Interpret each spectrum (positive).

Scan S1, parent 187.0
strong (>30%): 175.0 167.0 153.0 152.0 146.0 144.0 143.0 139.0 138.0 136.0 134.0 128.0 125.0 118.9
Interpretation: Reads as inorganic or metal-containing ion. Confidence 0.65. Eluted at 13.5 min.

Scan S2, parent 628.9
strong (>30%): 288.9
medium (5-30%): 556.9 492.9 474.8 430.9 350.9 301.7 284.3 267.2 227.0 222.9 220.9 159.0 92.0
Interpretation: Reads as inorganic or metal-containing ion. Confidence 0.65. Eluted at 13.2 min.

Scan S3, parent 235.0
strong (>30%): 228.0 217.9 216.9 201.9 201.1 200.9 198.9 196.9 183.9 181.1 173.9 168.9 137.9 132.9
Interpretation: Reads as inorganic or metal-containing ion. Confidence 0.65. Eluted at 13.6 min.

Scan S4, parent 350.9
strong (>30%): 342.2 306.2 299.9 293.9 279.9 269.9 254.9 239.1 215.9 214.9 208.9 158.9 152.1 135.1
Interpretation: Reads as inorganic or metal-containing ion. Confidence 0.65. Eluted at 13.3 min.

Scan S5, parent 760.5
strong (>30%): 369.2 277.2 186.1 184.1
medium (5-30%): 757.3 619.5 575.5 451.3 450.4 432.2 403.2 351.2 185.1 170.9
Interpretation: Tentatively the lipid PC O-36:8 (C44H74NO7P, [M+H]+). Confidence 0.56. Eluted at 8.4 min.

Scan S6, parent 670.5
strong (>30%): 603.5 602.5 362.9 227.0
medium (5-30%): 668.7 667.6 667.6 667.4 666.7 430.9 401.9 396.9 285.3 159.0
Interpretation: Reads as inorganic or metal-containing ion. Confidence 0.65. Eluted at 12.6 min.

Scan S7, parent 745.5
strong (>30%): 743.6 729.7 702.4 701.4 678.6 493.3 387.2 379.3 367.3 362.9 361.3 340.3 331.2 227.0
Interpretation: Ion formula probably C42H75NaO7P+. This ion alone may not settle the call. Eluted at 13.0 min.

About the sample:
Organism listed for the study: Bryozoan and Tunicates
Mass spectrometer: maXis
Preparation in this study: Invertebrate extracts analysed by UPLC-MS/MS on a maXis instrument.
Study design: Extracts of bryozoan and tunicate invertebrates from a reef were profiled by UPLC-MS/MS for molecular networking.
Run details: material: invertebrate extract (bryozoan or tunicate); method: UPLC-MS/MS, maXis
Title: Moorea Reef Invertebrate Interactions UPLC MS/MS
